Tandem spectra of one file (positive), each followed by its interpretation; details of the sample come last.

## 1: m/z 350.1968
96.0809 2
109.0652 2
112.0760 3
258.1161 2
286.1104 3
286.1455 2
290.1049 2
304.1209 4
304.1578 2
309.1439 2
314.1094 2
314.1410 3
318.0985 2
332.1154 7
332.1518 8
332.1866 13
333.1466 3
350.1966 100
Mass differences fit H2O to 332.1866. Small ions: 112.0760 C6H10NO+, 109.0652 C7H9O+, 96.0809 C6H10N+. Retention 3.8 min.

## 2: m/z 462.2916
87.0443 100 C4H7O2+
89.0599 91 C4H9O2+
103.0392 34 C4H7O3+
103.0755 17 C5H11O2+
104.0424 8
107.0704 6 C4H11O3+
113.0598 5 C6H9O2+
121.0861 9 C5H13O3+
131.0705 40 C6H11O3+
133.0861 64 C6H13O3+
163.0967 10 C7H15O4+
175.0968 18 C8H15O4+
177.1125 17 C8H17O4+
195.1230 8 C8H19O5+
207.1226 9 C9H19O5+
239.1493 14 C10H23O6+
283.1760 10 C12H27O7+
313.1857 5 C13H29O8+
[M+NH4]+ of C19H40O11; a weak lead is OCCOCCOCCOCCOCCOCCOCCOCCOCCOCO or something close to it. Retention 4.0 min.

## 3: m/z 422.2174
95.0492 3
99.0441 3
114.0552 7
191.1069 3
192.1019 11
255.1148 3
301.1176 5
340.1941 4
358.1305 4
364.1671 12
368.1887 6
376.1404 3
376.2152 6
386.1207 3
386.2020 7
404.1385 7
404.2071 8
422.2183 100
Tentative composition C22H32NO7+. This scan alone may not settle the call. Retention 3.8 min.

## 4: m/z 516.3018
83.0494 13 C5H7O+
87.0442 46 C4H7O2+
89.0599 100 C4H9O2+
95.0493 7 C6H7O+
99.0442 36 C5H7O2+
111.0442 30 C6H7O2+
125.0599 12 C7H9O2+
129.0547 12 C6H9O3+
131.0705 9 C6H11O3+
133.0861 67 C6H13O3+
155.0705 26 C8H11O3+
173.0814 12 C8H13O4+
175.0970 6 C8H15O4+
177.1125 14 C8H17O4+
195.1225 7 C8H19O5+
261.1339 6 C12H21O6+
305.1606 7
499.2759 41 C22H43O12+
Tentative composition C22H46NO12+. Retention 4.0 min.
Possible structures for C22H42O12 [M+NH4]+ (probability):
  OCCOCCOCCOCCOC1COC2C(OCCOCCOCCOCCO)COC12 (0.28)
  O=C(CCCCC(=O)OCCOCCOCCOCCO)OCCOCCOCCOCCO (0.06)
  OCCOCCOCCOCCOCCOC1COC2C(OCCOCCOCCO)COC12 (in silico) (0.03)
  other (0.63)

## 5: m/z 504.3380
87.0442 8 C4H7O2+
89.0599 100 C4H9O2+
131.0705 4
133.0861 82 C6H13O3+
177.1124 27 C8H17O4+
221.1386 5 C10H21O5+
283.1750 2
371.2273 2
415.2538 2
459.2806 23 C20H43O11+
504.3385 11 C22H50NO11+ (precursor)
[M+NH4]+ of C22H46O11; best candidate, uncertain: CCOCCOCCOCCOCCOCCOCCOCCOCCOCCOCCO. Retention 4.1 min.
Possible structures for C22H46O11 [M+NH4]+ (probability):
  CCOCCOCCOCCOCCOCCOCCOCCOCCOCCOCCO (0.64)
  OCCOCCOCCOCCOCCCCOCCOCCOCCOCCOCCO (0.03)
  other (0.33)

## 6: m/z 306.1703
95.0492 3 C6H7O+
96.0808 8 C6H10N+
205.0858 2 C12H13O3+
214.0860 2
228.1024 2 C14H14NO2+
228.1382 5 C15H18NO+
256.1336 8 C16H18NO2+
260.0914 2
260.1278 2 C15H18NO3+
260.1652 4 C16H22NO2+
262.2169 16
274.1089 3
274.1443 14 C16H20NO3+
288.0883 3
288.1247 7
288.1601 12 C17H22NO3+
288.1962 2
306.1706 100 C17H24NO4+ (precursor)
C17H24NO4+; most likely C17H23NO4 as [M+H]+. No structure assigned. Retention 3.8 min.
Possible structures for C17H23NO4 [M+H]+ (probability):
  COC1CC=C2CCN3CCCC4(O)COC(=O)C=C4C23C1 (0.20)
  COC1CC=C2CCN3CCCC4(CO)OC(=O)C=C4C23C1 (0.06)
  CCC1=CC2CC3(OC(=O)C=C13)C1CCC(C(OC)OC)N21 (0.04)
  COC(=O)CCC1CC2=CC(=O)OC23CC1N1CCCCC13 (in silico) (0.03)
  other (0.67)

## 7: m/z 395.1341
95.0492 44 C6H7O+
167.0707 95 C9H11O3+
215.1066 43 C14H15O2+
239.1075 41 C16H15O2+
257.1169 45 C16H17O3+
271.0974 42 C16H15O4+
285.1131 61 C17H17O4+
303.1253 46
313.1080 58 C18H17O5+
313.1445 46
331.1191 87
331.1557 52
349.1313 65
359.1141 57
359.1531 54
377.1287 87
377.1673 68
395.1395 100
C19H23O9+; most likely C19H22O9 as [M+H]+. No structure assigned. Retention 3.9 min.

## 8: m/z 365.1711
213.0898 4
241.1217 5 C16H17O2+
255.1048 5
273.1153 5
283.0981 5
287.1375 6 C13H21NO6+•
301.1102 9
301.1455 6
305.1490 5 C16H21N2O4+
315.1344 8 C17H19N2O4+
319.1212 8
319.1622 6
329.1046 5
329.1427 7
333.1451 21 C17H21N2O5+
347.1192 11
347.1597 34 C18H23N2O5+
365.1712 100 C18H25N2O6+ (precursor)
Tentative composition C18H25N2O6+. This scan alone may not settle the call. Retention 3.8 min.

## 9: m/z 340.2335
84.0447 6 C4H6NO+
87.0442 100 C4H7O2+
89.0598 12 C4H9O2+
131.0706 8 C6H11O3+
133.0862 6 C6H13O3+
175.1003 27
262.1177 8
276.1360 9
280.1303 6
294.1469 9
304.1321 9
305.1150 5
308.1267 7
308.2208 9
322.1023 7
322.1438 26
322.1764 10
322.2147 9
Tentative composition C15H34NO7+. Another ion of the same compound would help confirm this. Retention 3.9 min.

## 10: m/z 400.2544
87.0443 5 C4H7O2+
89.0599 51 C4H9O2+
99.0442 4 C5H7O2+
101.0599 11 C5H9O2+
103.0391 3
117.0548 100 C5H9O3+
133.0861 43 C6H13O3+
145.0862 28 C7H13O3+
161.0812 15 C7H13O4+
177.1124 14 C8H17O4+
189.1123 7 C9H17O4+
319.1189 4
347.1141 3
355.1970 28 C15H31O9+
365.1251 6
383.1310 3
383.2278 10 C17H35O9+
400.2592 19
C17H38NO9+; most likely C17H34O9 as [M+NH4]+. No structure assigned. Retention 4.1 min.
Possible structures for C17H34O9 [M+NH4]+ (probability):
  CCOCCOCCOCCOCCOCCOCCOCC(=O)OC (0.50)
  CCOC(=O)CCOCCOCCOCCOCCOCCOCCO (0.14)
  other (0.36)

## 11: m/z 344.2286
87.0442 100 C4H7O2+
89.0598 8 C4H9O2+
131.0704 7 C6H11O3+
133.0861 4
157.0863 3
175.0967 28 C8H15O4+
263.1500 7 C12H23O6+
309.0975 2
[M+NH4]+ of C14H30O8; a weak lead is heptaethylene glycol, OCCOCCOCCOCCOCCOCCOCCO or something close to it. Retention 4.0 min.
Possible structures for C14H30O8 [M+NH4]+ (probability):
  heptaethylene glycol, OCCOCCOCCOCCOCCOCCOCCO (0.35)
  other (0.65)

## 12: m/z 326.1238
202.0856 22 C12H12NO2+
208.1191 60
220.0968 21 C12H14NO3+
232.0971 25 C13H14NO3+
234.1121 22 C13H16NO3+
248.0921 34 C13H14NO4+
250.1302 39
262.1088 37
266.1029 33 C13H16NO5+
276.0853 26
280.1136 25
281.1014 31 C14H17O6+
290.1038 43
290.1408 18
294.0978 21 C14H16NO6+
308.1137 100 C15H18NO6+
308.1509 40
326.1218 71 C15H20NO7+ (precursor)
C15H20NO7+; most likely C15H19NO7 as [M+H]+. No structure assigned. Retention 3.8 min.

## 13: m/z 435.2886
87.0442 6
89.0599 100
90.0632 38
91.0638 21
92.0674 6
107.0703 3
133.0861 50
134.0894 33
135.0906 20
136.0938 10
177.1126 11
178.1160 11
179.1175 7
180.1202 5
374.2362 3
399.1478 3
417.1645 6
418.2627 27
Mass differences fit NH3 to 418.2627. Small ions: 133.0861 C6H13O3+, 89.0599 C4H9O2+, 87.0442 C4H7O2+. Retention 3.8 min.

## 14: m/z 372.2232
87.0442 3
89.0598 31 C4H9O2+ from *CCOCCO
117.0547 100 C5H9O3+
133.0860 22 C6H13O3+ from *CCOCCOCCO
161.0810 10 C7H13O4+
177.1123 6 C8H17O4+ from *CCOCCOCCOCCO
355.1967 11 C15H31O9+
Likely COC(=O)COCCOCCOCCOCCOCCOCCO (C15H30O9, [M+NH4]+). Retention 4.1 min.
Possible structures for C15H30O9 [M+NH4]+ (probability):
  COC(=O)COCCOCCOCCOCCOCCOCCO (0.73)
  O=C(O)CCOCCOCCOCCOCCOCCOCCO (0.05)
  other (0.22)

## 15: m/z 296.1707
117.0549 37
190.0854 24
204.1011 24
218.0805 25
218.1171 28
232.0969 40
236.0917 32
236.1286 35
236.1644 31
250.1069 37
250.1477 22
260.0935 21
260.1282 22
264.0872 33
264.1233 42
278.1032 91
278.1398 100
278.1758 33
The ion is C12H26NO7+. This scan alone may not settle the call. Retention 4.0 min.

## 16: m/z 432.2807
87.0442 11 C4H7O2+
89.0599 100 C4H9O2+
95.0490 3
109.0652 3
117.0547 5 C5H9O3+
131.0708 3
133.0861 73 C6H13O3+
177.1125 19 C8H17O4+
221.1388 3
315.1237 3
333.1339 7
351.1073 5
351.1451 6
361.1284 6
379.0966 4
379.1407 8
397.1535 9
415.2545 17 C18H39O10+
[M+NH4]+ of C18H38O10; probably Nonaethylene glycol, OCCOCCOCCOCCOCCOCCOCCOCCOCCO or a near isomer. Retention 4.0 min.
Possible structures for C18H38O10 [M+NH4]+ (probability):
  Nonaethylene glycol, OCCOCCOCCOCCOCCOCCOCCOCCOCCO (0.37)
  other (0.63)

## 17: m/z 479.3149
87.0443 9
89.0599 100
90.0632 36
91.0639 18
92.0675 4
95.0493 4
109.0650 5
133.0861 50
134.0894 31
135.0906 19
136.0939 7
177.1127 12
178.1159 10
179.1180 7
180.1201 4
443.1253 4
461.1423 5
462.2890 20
Mass differences fit NH3 to 462.2890. Small ions: 133.0861 C6H13O3+, 89.0599 C4H9O2+, 87.0443 C4H7O2+. Retention 4.1 min.

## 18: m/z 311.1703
87.0443 3
89.0599 29 C4H9O2+
103.0391 2
117.0548 100 C5H9O3+
133.0861 12 C6H13O3+
161.0811 5 C7H13O4+
177.1124 3
201.0911 2
219.1011 3
247.0954 3
265.1095 2
293.1076 2
293.1481 4
294.1335 5
[M+H]+ of C13H26O8; a weak lead is COC(=O)COCCOCCOCCOCCOCCO or something close to it. Retention 3.8 min.
Possible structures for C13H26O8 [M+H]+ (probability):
  COC(=O)COCCOCCOCCOCCOCCO (0.21)
  other (0.79)

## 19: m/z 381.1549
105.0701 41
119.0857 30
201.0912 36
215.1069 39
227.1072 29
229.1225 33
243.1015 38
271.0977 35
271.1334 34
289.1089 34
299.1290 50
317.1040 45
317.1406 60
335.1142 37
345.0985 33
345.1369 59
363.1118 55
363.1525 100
Mass differences fit C2H6O to 335.1142, C6H12O6 to 201.0912. Small ions: 119.0857 C9H11+, 105.0701 C8H9+. Retention 3.8 min.

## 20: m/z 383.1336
189.0909 40 C12H13O2+
213.0913 42 C14H13O2+
227.1073 42 C15H15O2+
229.1220 40 C15H17O2+
231.1015 47 C14H15O3+
245.1175 42 C15H17O3+
255.1015 40 C16H15O3+
259.0973 47 C15H15O4+
273.1129 69 C16H17O4+
301.1080 63 C17H17O5+
301.1443 43
319.1190 87
337.1310 49
347.1140 66
347.1516 41
365.1270 100
365.1665 42
383.1382 47 C18H23O9+ (precursor)
C18H23O9+; most likely C18H22O9 as [M+H]+. No structure assigned. Retention 3.9 min.

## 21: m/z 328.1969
87.0443 4
89.0599 30 C4H9O2+
117.0548 100 C5H9O3+
133.0860 17 C6H13O3+
161.0811 7 C7H13O4+
169.1339 5
177.1124 6 C8H17O4+
250.1067 3
264.1244 4
265.1070 4
275.1271 3
292.1201 4
293.1028 4
293.1393 3
296.1140 3
310.1297 12
311.1166 4
311.1726 14
[M+NH4]+ of C13H26O8; a weak lead is COC(=O)COCCOCCOCCOCCOCCO or something close to it. Retention 3.8 min.
Possible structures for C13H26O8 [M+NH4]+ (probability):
  COC(=O)COCCOCCOCCOCCOCCO (0.24)
  other (0.76)

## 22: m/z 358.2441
87.0442 3
89.0599 76 C4H9O2+
103.0755 100 C5H11O2+ from *CCOCCOC
133.0861 53 C6H13O3+
147.1018 41 C7H15O3+ from *CCOCCOCCOC
177.1124 15 C8H17O4+
253.1650 3
277.1075 3
295.1174 3
297.1910 3
305.1025 3
323.1127 6
323.1496 2
341.1256 4
341.2175 35 C15H33O8+
358.2396 5 C15H36NO8+ (precursor)
Likely COCCOCCOCCOCCOCCOCCOCCO (C15H32O8, [M+NH4]+). Retention 4.0 min.
Possible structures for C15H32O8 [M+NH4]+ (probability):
  COCCOCCOCCOCCOCCOCCOCCO (0.75)
  other (0.25)

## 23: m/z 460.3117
87.0442 5 C4H7O2+
89.0598 100 C4H9O2+
131.0705 3
133.0861 83 C6H13O3+
177.1123 29 C8H17O4+
221.1387 6 C10H21O5+
283.1753 3
327.2014 3
371.2281 4
415.2543 34 C18H39O10+
460.3121 11 C20H46NO10+ (precursor)
[M+NH4]+ of C20H42O10; best candidate, uncertain: PEG-10EO, CCOCCOCCOCCOCCOCCOCCOCCOCCOCCO. Retention 3.8 min.
Possible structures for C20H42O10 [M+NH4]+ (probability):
  PEG-10EO, CCOCCOCCOCCOCCOCCOCCOCCOCCOCCO (0.55)
  other (0.45)

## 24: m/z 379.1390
199.1118 35 C14H15O+
213.0918 31 C14H13O2+
227.1072 46 C15H15O2+
241.1225 39 C16H17O2+
255.1017 45 C16H15O3+
269.1180 45 C17H17O3+
273.1143 31
287.1293 42
297.1131 45 C18H17O4+
301.1114 32
315.1248 79
319.1233 35
333.1368 65
343.1202 49
343.1577 37
347.1234 40
361.1342 100
361.1741 73
Tentative composition C19H23O8+. Another ion of the same compound would help confirm this. Retention 3.9 min.

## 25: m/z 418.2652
87.0442 100 C4H7O2+
89.0598 85 C4H9O2+
103.0391 22 C4H7O3+
103.0755 17 C5H11O2+
121.0860 14 C5H13O3+
131.0704 51 C6H11O3+
133.0861 53 C6H13O3+
163.0968 11 C7H15O4+
175.0969 25 C8H15O4+
177.1126 18 C8H17O4+
195.1229 17 C8H19O5+
207.1227 17 C9H19O5+
239.1493 18 C10H23O6+
269.1599 15 C11H25O7+
319.1218 8
337.1330 10
365.1284 11
383.1342 12
[M+NH4]+ of C17H36O10; a weak lead is COC(O)COCCOCCOCCOCCOCCOCCOCCO or something close to it. Retention 3.8 min.
Possible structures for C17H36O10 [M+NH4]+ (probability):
  COC(O)COCCOCCOCCOCCOCCOCCOCCO (0.27)
  other (0.73)

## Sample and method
Source given for the study: environmental samples
Instrument: Q Exactive
Study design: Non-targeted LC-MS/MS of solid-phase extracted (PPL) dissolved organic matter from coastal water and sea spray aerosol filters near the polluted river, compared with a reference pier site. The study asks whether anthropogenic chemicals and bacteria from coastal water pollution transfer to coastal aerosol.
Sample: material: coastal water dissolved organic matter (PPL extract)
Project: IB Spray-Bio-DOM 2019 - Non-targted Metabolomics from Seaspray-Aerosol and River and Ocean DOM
